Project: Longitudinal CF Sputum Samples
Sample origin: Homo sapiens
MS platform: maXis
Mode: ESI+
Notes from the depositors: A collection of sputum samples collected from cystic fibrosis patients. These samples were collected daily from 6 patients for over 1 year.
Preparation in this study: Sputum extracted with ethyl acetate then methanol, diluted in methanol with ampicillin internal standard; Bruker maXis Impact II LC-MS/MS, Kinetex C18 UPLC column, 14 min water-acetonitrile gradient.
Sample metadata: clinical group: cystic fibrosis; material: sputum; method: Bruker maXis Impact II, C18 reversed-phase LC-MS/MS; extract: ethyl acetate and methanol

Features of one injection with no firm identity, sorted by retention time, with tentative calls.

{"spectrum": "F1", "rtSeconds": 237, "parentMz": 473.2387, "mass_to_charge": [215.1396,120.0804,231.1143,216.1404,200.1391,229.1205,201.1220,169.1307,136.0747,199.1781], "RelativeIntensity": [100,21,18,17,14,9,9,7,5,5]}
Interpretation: Composition C24H33N4O6+; not identified further.

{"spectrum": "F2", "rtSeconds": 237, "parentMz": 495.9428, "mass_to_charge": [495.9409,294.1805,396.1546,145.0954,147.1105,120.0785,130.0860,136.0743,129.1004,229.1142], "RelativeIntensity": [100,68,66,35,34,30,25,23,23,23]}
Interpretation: Fragments with one fitting formula: 130.0860 C6H12NO2+.

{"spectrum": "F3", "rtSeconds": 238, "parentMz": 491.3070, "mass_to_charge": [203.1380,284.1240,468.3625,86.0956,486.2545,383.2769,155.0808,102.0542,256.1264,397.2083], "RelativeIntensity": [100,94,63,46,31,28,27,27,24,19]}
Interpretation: Fragments with one fitting formula: 155.0808 C7H11N2O2+, 102.0542 C4H8NO2+, 86.0956 C5H12N+.

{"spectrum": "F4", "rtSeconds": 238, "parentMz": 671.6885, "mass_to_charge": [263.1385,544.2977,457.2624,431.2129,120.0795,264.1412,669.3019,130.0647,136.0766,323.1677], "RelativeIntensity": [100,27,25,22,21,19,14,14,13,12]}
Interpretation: Fragments with one fitting formula: 130.0647 C9H8N+, 120.0795 C8H10N+.

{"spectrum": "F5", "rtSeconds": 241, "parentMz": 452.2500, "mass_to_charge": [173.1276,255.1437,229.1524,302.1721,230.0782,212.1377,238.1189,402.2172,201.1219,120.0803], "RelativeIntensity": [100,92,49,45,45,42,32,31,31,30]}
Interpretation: Tentative composition C20H38NO10+. The call may need more than this one scan.

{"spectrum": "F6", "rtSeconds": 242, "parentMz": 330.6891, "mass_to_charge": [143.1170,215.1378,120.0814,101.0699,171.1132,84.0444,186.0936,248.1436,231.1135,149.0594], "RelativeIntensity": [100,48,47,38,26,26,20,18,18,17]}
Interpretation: Fragments with one fitting formula: 101.0699 C4H9N2O+, 84.0444 C4H6NO+.

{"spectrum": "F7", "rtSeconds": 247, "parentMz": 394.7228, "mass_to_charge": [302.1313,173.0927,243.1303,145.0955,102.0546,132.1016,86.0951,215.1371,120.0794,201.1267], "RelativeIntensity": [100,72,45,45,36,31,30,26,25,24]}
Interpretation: Fragments with one fitting formula: 132.1016 C6H14NO2+, 102.0546 C4H8NO2+.

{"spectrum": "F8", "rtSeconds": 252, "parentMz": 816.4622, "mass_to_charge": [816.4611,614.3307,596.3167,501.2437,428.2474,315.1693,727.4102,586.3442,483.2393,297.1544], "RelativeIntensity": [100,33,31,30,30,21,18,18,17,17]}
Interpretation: Tentative composition C39H62N9O10+. (p = 0.52).
Peak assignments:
  816.4611: C39H62N9O10+ precursor
  727.4102: C36H55N8O8+ (loss of C3H7NO2)
  483.2393: C17H35N6O10+
  315.1693: C18H23N2O3+

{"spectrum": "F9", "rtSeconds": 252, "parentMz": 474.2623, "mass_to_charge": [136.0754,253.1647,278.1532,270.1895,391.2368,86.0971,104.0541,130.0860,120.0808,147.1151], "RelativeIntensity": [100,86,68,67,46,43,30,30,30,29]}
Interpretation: Fragments with one fitting formula: 136.0754 C8H10NO+, 130.0860 C6H12NO2+, 120.0808 C8H10N+.

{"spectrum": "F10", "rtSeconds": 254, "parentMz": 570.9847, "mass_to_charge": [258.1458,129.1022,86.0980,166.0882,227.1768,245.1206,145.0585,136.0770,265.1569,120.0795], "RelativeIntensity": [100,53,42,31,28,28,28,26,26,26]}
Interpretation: Fragments with one fitting formula: 129.1022 C6H13N2O+, 120.0795 C8H10N+.

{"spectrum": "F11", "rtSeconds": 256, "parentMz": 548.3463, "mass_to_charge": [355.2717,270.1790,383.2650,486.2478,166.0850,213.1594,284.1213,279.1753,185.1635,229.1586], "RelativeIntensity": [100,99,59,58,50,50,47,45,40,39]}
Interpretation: Unknown.

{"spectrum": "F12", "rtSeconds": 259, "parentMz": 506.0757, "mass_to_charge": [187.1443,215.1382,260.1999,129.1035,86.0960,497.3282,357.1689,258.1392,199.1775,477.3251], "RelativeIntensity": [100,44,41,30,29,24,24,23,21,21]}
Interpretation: Fragments with one fitting formula: 86.0960 C5H12N+.

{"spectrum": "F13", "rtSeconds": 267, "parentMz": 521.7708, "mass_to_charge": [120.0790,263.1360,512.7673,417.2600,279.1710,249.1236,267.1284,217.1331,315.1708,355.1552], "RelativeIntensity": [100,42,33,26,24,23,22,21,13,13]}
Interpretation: Not annotated.

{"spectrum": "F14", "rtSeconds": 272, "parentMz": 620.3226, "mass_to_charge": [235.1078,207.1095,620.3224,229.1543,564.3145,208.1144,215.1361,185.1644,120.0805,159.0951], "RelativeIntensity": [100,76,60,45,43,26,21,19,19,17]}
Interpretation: Fragments with one fitting formula: 120.0805 C8H10N+.

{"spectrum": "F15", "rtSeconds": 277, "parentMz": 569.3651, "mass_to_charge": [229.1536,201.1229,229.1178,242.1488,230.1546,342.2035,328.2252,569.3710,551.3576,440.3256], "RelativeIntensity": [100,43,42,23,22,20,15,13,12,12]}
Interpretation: Tentative composition C27H49N6O7+. This scan alone may not settle the call. (p = 0.80).
Peak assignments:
  440.3256: C25H40N6O+•
  342.2035: C18H30O6+•
  328.2252: C21H30NO2+
  242.1488: C11H20N3O3+
  229.1536: C11H21N2O3+
  201.1229: C9H17N2O3+

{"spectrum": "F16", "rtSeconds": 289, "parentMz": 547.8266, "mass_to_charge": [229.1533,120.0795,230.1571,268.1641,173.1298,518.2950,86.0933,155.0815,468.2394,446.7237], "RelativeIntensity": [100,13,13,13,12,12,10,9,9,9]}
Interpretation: Fragments with one fitting formula: 120.0795 C8H10N+.

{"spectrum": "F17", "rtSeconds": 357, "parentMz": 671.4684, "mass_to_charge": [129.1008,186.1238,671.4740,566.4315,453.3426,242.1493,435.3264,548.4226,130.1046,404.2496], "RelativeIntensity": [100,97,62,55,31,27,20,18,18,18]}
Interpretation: Not annotated.

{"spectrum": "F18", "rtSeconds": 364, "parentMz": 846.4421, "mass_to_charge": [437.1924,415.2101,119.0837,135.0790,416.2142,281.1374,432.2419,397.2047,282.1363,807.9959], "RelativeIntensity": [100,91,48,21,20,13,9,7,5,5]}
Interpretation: C48H64NO12+; most likely C24H30O6 as [2M+NH4]+. No structure assigned. This ion alone may not settle the call. (p = 0.70).
Peak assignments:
  437.1924: C26H29O6+
  432.2419: C17H38NO11+
  415.2101: C24H31O6+
  397.2047: C17H33O10+
  281.1374: C15H21O5+
  135.0790: C9H11O+

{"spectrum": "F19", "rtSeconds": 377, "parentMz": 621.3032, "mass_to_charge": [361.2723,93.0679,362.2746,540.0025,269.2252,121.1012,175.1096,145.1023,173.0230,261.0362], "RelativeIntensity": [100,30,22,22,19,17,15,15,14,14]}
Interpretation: Composition C29H50O12P+; not identified further. This scan alone may not settle the call.

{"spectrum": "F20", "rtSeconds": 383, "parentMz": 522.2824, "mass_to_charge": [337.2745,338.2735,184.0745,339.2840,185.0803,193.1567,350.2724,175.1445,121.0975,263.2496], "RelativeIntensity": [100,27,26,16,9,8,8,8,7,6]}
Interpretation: Tentative composition C24H45NO9P+.

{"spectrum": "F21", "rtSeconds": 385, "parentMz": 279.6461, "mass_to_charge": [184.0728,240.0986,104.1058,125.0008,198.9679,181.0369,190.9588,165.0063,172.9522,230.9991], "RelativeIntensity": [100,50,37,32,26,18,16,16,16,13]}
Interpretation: No annotation.

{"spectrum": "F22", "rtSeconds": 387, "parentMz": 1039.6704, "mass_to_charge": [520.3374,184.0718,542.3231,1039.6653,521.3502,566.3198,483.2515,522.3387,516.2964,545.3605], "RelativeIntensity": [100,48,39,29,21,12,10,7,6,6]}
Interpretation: Tentative composition C52H101N2O14P2+. This scan alone may not settle the call. Some main peaks are unassigned, so the spectrum may be mixed.

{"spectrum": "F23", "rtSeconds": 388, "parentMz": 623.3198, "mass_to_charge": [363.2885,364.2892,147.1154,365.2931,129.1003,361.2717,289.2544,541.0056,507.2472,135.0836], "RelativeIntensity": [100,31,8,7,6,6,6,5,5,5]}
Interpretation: A weak lead: LPI 20:3, C29H51O12P, [M+H]+. This scan alone may not settle the call. (p = 0.54).
Peak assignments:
  507.2472: C27H40O7P+
  363.2885: C23H39O3+
  361.2717: C23H37O3+
  147.1154: C11H15+

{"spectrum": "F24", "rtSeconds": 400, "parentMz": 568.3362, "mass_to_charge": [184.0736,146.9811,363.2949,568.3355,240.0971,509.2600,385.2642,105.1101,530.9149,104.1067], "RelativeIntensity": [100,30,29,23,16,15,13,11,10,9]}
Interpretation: Tentative composition C28H52NNaO7P+.

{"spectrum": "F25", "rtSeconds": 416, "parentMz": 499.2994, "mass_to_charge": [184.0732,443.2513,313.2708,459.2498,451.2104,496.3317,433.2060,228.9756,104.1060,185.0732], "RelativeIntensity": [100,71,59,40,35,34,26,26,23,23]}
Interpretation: Fragments with one fitting formula: 104.1060 C5H14NO+.

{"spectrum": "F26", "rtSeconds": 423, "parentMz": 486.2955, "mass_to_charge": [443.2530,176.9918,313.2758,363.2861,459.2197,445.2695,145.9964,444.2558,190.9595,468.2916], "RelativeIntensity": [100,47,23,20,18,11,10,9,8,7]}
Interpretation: Tentative composition C23H46NNaO6P+. Class: Glycerophospholipids. (p = 0.88).
Peak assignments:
  445.2695: C23H42O6P+ (loss of H4NNa)
  443.2530: C21H41NaO6P+ (loss of C2H5N)
  363.2861: C21H40NaO3+
  313.2758: C22H35N+•
  176.9918: C3H7NaO5P+
  145.9964: C2H6NNaO3P+

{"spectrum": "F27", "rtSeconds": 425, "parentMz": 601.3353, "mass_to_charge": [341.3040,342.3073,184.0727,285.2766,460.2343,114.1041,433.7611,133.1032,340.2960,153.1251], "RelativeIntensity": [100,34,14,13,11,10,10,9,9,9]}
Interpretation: A weak lead: LPI 18:0, C27H53O12P, [M+H]+. (p = 0.51).
Peak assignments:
  341.3040: C21H41O3+
  285.2766: C18H37O2+

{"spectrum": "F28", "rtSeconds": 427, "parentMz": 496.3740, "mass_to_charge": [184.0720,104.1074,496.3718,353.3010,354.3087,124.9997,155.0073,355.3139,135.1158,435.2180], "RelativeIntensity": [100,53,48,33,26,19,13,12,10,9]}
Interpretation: C25H55NO6P+; most likely C25H54NO6P as [M+H]+. No structure assigned. (p = 0.90).
Structure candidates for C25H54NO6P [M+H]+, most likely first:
  1-O-Hexadecyl-2-O-methyl-rac-glycero-3-phosphocholine, CCCCCCCCCCCCCCCCOCC(COP(=O)([O-])OCC[N+](C)(C)C)OC: 0.18
  1-O-hexadecyl-2-C-methyl-3-phosphatidylcholine, CCCCCCCCCCCCCCCCOCC(C)(O)COP(=O)([O-])OCC[N+](C)(C)C: 0.05
  other: 0.77
Peak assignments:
  496.3718: C25H55NO6P+ precursor
  135.1158: C10H15+
  124.9997: C2H6O4P+
  104.1074: C5H14NO+

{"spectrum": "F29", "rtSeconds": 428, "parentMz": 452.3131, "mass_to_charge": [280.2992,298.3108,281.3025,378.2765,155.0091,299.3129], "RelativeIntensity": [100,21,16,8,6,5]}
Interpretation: A weak lead: LPE O-17:1, C22H46NO6P, [M+H]+. This scan alone may not settle the call. (p = 0.69).
Peak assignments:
  378.2765: C19H41NO4P+ (loss of C3H6O2)
  280.2992: C19H38N+
  155.0091: C3H8O5P+

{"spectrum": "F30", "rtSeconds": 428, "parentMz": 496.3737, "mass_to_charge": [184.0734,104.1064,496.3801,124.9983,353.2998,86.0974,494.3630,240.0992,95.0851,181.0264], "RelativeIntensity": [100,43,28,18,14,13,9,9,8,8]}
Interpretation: A weak lead: LPC O-17:0, C25H54NO6P, [M+H]+. This scan alone may not settle the call. (p = 0.54).
Peak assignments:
  240.0992: C8H19NO5P+
  124.9983: C2H6O4P+
  104.1064: C5H14NO+
  95.0851: C7H11+

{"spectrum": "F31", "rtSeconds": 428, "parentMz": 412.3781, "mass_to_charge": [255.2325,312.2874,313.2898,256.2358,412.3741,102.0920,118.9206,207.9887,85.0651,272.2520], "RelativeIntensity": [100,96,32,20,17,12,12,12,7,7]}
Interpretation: Composition C25H50NO3+; not identified further. This scan alone may not settle the call.

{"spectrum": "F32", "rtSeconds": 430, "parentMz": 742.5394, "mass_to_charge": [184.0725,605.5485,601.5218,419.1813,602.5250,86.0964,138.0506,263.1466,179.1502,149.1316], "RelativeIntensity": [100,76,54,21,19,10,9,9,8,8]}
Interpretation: Tentative composition C41H77NO8P+. (p = 0.76).
Peak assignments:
  605.5485: C39H73O4+
  419.1813: C19H32O8P+
  149.1316: C11H17+
  86.0964: C5H12N+

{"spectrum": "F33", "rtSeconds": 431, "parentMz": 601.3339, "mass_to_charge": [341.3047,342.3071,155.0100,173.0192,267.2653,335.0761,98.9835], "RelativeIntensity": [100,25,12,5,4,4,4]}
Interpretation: A weak lead: LPI 18:0, C27H53O12P, [M+H]+. (p = 0.70).
Peak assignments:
  341.3047: C21H41O3+
  173.0192: C3H10O6P+
  155.0100: C3H8O5P+

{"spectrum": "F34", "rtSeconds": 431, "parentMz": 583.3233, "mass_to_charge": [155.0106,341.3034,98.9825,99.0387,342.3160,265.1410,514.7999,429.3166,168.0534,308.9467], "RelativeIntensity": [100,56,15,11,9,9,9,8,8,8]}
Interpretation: Tentative composition C27H52O11P+. This scan alone may not settle the call. (p = 0.81).
Peak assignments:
  341.3034: C21H41O3+
  265.1410: C15H21O4+
  155.0106: C3H8O5P+
